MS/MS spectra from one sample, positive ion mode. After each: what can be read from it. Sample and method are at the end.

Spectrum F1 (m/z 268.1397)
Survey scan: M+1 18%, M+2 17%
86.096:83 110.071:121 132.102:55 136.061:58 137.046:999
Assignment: Ion C11H18N5O3+, likely [M+H]+ of C11H17N5O3; structure open. Likely class: Carboxylic acids and derivatives. A better scan would help confirm this. (p = 0.84). Eluted at 63 s. CE 40.
Peak formulas, by exact mass: 137.046 C5H5N4O+ loss of C6H13NO2 | 132.102 C6H14NO2+ loss of C5H4N4O | 110.071 C5H8N3+ loss of C6H10N2O3 | 86.096 C5H12N+ loss of C6H6N4O3

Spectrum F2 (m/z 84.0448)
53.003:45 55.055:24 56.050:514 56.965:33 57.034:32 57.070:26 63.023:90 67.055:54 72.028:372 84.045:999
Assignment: Ion C4H6NO+, likely [M+H]+ of C4H5NO; structure open. The spectrum may be mixed. Eluted at 63 s. CE 40.

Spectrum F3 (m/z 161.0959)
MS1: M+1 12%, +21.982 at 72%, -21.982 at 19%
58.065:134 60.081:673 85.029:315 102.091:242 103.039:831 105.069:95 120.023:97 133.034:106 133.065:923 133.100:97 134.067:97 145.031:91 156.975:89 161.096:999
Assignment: Ion formula probably C11H13O+. Some main peaks are unassigned, so the spectrum may be mixed. Eluted at 64 s. CE 40.

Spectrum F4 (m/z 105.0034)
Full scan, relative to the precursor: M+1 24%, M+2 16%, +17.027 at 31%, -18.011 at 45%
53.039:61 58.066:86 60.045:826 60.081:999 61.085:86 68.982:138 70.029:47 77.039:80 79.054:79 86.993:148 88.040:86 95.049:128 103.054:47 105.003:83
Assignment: Precursor loses H2O to 86.993, 2 H2O to 68.982. Eluted at 64 s. CE 40.

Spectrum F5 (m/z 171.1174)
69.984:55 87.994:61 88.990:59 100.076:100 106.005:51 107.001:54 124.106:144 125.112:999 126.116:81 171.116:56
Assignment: Precursor loses CH2O2 to 125.112. Eluted at 64 s. CE 40.

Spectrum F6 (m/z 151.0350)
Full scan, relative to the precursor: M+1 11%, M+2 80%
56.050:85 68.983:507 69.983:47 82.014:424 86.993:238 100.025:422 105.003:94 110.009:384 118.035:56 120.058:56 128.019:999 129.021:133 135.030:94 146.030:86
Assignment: Likely magnesium adduct ion: MgC5H7N2O2+. (p = 0.79). Eluted at 64 s. CE 40.

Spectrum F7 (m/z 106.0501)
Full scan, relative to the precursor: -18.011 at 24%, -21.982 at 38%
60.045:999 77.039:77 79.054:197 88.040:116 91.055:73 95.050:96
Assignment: Likely SERINE, NC(CO)C(=O)O (C3H7NO3, [M+H]+). Likely class: Carboxylic acids and derivatives. (p = 0.88). Eluted at 64 s. CE 40.
Peak formulas, by exact mass: 88.040 C3H6NO2+ loss of H2O | 60.045 C2H6NO+ loss of CH2O2
Possible structures for C3H7NO3 [M+H]+ (probability): SERINE, NC(CO)C(=O)O, p=0.88 | other, p=0.12

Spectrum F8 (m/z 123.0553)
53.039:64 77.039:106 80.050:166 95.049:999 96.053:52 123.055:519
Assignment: The ion is C6H7N2O+. The spectrum may be mixed. Eluted at 64 s. CE 40.

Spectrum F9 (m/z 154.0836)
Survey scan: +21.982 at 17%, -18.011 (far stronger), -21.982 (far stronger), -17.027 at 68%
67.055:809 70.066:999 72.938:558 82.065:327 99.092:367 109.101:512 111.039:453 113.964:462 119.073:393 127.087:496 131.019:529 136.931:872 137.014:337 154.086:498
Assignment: The ion is C6H13NNaO2+. Another ion of the same compound would help confirm this. Some main peaks are unassigned, so the spectrum may be mixed. Eluted at 64 s. CE 40.

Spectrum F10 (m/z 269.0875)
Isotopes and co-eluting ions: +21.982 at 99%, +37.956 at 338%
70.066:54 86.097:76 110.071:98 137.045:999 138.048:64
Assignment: Likely Inosine, O=c1nc[nH]c2c1ncn2C1OC(CO)C(O)C1O (C10H12N4O5, [M+H]+). Likely class: Purine nucleosides. (p = 0.88). Eluted at 65 s. CE 40.
Peak formulas, by exact mass: 137.045 C5H5N4O+ (piece *n1cnc2c(=O)nc[nH]c21) | 110.071 C5H8N3+ loss of C5H5NO5 | 70.066 C4H8N+ loss of C6H5N3O5
Possible structures for C10H12N4O5 [M+H]+ (probability): Inosine, O=c1nc[nH]c2c1ncn2C1OC(CO)C(O)C1O, p=0.88 | other, p=0.12

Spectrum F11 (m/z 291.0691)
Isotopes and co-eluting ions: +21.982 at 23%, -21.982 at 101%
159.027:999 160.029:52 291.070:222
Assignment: Tentatively Inosine, O=c1nc[nH]c2c1ncn2C1OC(CO)C(O)C1O (C10H12N4O5, [M+Na]+). Likely class: Purine nucleosides. A better scan would help confirm this. (p = 0.69). Eluted at 65 s. CE 40.
Peak formulas, by exact mass: 291.070 C10H12N4NaO5+ (precursor) | 159.027 C5H4N4NaO+ loss of C5H8O4
Possible structures for C10H12N4O5 [M+Na]+ (probability): Inosine, O=c1nc[nH]c2c1ncn2C1OC(CO)C(O)C1O, p=0.69 | Allopurinol riboside, OCC1OC(n2ncc3c(O)ncnc32)C(O)C1O, p=0.04 | other, p=0.27

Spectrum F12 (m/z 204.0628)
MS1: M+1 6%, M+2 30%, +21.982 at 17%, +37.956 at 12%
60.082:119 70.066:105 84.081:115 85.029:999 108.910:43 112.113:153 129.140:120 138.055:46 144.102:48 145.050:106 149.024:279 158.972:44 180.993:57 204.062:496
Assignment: Likely Tyrosine, NC(Cc1ccc(O)cc1)C(=O)O (C9H11NO3, [M+Na]+). Likely class: Carboxylic acids and derivatives. Another ion of the same compound would help confirm this. (p = 0.84). Eluted at 65 s. CE 40.
Peak formulas, by exact mass: 204.062 C9H11NNaO3+ (precursor) | 149.024 C8H5O3+ loss of CH6NNa | 145.050 C7H8NNaO+• | 138.055 C7H8NO2+ loss of C2H3NaO | 85.029 C4H5O2+ loss of C5H6NNaO | 84.081 C5H10N+ loss of C4HNaO3 | 70.066 C4H8N+ loss of C5H3NaO3

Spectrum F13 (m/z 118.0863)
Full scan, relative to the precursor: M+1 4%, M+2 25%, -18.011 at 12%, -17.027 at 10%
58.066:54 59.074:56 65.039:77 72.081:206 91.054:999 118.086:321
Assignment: The ion is C5H12NO2+. Possibly formed in the source. Some main peaks are unassigned, so the spectrum may be mixed. Eluted at 65 s. CE 40.

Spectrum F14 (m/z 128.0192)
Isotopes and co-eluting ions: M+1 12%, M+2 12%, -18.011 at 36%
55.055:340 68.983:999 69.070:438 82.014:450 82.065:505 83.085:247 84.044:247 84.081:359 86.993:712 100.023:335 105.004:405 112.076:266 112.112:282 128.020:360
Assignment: Likely magnesium adduct ion: MgC3H6NO3+. (p = 0.82). Eluted at 65 s. CE 40.

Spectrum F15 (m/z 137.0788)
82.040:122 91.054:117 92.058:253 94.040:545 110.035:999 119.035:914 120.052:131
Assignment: The ion is C8H10NO+. What was isolated is the M+1 isotope of that ion. The spectrum may be mixed. Eluted at 65 s. CE 40.

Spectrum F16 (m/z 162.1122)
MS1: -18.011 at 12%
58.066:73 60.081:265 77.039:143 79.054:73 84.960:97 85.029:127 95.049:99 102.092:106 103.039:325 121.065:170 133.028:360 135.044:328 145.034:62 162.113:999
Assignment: The ion is C7H16NO3+. Likely class: Organonitrogen compounds. (p = 1.00). Eluted at 65 s. CE 40.
Peak formulas, by exact mass: 162.113 C7H16NO3+ (precursor) | 103.039 C4H7O3+ loss of C3H9N | 102.092 C5H12NO+ loss of C2H4O2 | 95.049 C6H7O+ loss of CH9NO2 | 85.029 C4H5O2+ loss of C3H11NO | 79.054 C6H7+ loss of CH9NO3 | 77.039 C6H5+ loss of CH11NO3 | 60.081 C3H10N+ loss of C4H6O3 | 58.066 C3H8N+ loss of C4H8O3

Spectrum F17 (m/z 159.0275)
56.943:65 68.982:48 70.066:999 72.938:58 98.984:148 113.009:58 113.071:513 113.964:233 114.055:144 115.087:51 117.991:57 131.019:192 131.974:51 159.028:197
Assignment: The ion is C5H4N4NaO+. Possibly formed in the source. Some main peaks are unassigned, so the spectrum may be mixed. The spectrum may be mixed. Eluted at 65 s. CE 40.

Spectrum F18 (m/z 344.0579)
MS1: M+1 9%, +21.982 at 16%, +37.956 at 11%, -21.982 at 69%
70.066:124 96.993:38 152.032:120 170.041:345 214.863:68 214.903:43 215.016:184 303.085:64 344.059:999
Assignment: Ion C11H15NNaO10+, likely [M+Na]+ of C11H15NO10; structure open. Likely class: Carboxylic acids and derivatives. (p = 0.80). Eluted at 65 s. CE 40.
Peak formulas, by exact mass: 344.059 C11H15NNaO10+ (precursor) | 215.016 C6H8NaO7+ loss of C5H7NO3 | 152.032 C5H7NNaO3+ loss of C6H8O7 | 96.993 C4HO3+ | 70.066 C4H8N+
Possible structures for C11H15NO10 [M+Na]+ (probability): O=C(O)CCC(NC(=O)CC(O)(CC(=O)O)C(=O)O)C(=O)O, p=0.17 | O=C(O)CCC(NC(=O)C(O)(CC(=O)O)CC(=O)O)C(=O)O, p=0.08 | NC(CCC(=O)O)C(=O)OC(=O)CC(O)(CC(=O)O)C(=O)O, p=0.04 | NC(CCC(=O)O)C(=O)OC(CC(=O)O)(CC(=O)O)C(=O)O, p=0.04 | NC(CCC(=O)OC(CC(=O)O)(CC(=O)O)C(=O)O)C(=O)O, p=0.04 | other, p=0.63

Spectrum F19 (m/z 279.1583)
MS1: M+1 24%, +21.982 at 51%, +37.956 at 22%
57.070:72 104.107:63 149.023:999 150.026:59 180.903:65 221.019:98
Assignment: Tentatively Dibutyl phthalate, CCCCOC(=O)c1ccccc1C(=O)OCCCC or a related isomer (C16H22O4, [M+H]+). Likely class: Benzene and substituted derivatives. (p = 0.68). Eluted at 65 s. CE 40.
Peak formulas, by exact mass: 149.023 C8H5O3+ loss of C8H18O | 57.070 C4H9+
Possible structures for C16H22O4 [M+H]+ (probability): Dibutyl phthalate, CCCCOC(=O)c1ccccc1C(=O)OCCCC, p=0.68 | Diisobutyl phthalate, CC(C)COC(=O)c1ccccc1C(=O)OCC(C)C, p=0.09 | other, p=0.23

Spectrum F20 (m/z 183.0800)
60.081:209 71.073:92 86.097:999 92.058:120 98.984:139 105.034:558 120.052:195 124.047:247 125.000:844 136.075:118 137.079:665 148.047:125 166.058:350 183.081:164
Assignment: Precursor loses C6H6 to 105.034. Fragments with one fitting formula: 86.097 C5H12N+, 60.081 C3H10N+. Possible markers: 86.097 (leucine or isoleucine immonium). The spectrum may be mixed. Eluted at 66 s. CE 40.

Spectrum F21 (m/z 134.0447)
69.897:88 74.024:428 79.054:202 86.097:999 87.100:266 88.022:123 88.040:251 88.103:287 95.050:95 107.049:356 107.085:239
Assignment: The ion is C4H8NO4+. Some main peaks are unassigned, so the spectrum may be mixed. The spectrum may be mixed. Eluted at 66 s. CE 40.

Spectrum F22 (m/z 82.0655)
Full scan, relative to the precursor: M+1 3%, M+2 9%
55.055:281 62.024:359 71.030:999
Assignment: Precursor loses HCN to 55.055. Fragments with one fitting formula: 55.055 C4H7+. Eluted at 66 s. CE 40.

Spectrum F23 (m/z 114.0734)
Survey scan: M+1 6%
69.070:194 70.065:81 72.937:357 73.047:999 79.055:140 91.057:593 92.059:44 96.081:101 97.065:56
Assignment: Not annotated. Eluted at 66 s. CE 40.

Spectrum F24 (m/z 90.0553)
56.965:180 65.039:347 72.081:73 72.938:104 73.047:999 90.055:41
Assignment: Reads as siloxane background ion. (p = 0.95). Eluted at 66 s. CE 40.

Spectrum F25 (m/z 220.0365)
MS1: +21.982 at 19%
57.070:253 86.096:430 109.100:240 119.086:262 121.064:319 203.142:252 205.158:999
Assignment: The ion is C9H11KNO3+. Another ion of the same compound would help confirm this. Eluted at 66 s. CE 40.

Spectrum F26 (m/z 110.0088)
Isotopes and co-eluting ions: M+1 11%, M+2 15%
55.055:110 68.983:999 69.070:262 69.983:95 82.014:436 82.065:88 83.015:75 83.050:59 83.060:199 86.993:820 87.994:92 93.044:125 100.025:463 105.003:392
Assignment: Likely magnesium adduct ion: MgC3H4NO2+. (p = 0.88). Eluted at 66 s. CE 40.

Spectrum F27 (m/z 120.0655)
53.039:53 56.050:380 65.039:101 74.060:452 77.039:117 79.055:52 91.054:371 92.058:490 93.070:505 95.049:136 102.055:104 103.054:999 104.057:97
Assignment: The ion is C4H10NO3+. The spectrum may be mixed. Eluted at 66 s. CE 40.

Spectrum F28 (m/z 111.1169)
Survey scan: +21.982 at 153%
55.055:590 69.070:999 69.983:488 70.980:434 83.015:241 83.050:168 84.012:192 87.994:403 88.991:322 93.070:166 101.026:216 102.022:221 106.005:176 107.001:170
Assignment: The ion is C8H15+. Possibly formed in the source. Some main peaks are unassigned, so the spectrum may be mixed. Eluted at 66 s. CE 40.

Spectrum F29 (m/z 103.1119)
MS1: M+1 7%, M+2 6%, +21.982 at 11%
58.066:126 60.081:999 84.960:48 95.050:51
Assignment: Fragments with one fitting formula: 60.081 C3H10N+, 58.066 C3H8N+. Eluted at 66 s. CE 40.

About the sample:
Organism: Homo sapiens
Mass spectrometer: Thermo Q Exactive HF-X Orbitrap
Method: positive ion mode
Genotype: non-targeting control shRNA
Strain: SNU-668 Erastin-resistant
Material: gastric cancer cells
This injection: treatment: Control; sample source: NC3
Study: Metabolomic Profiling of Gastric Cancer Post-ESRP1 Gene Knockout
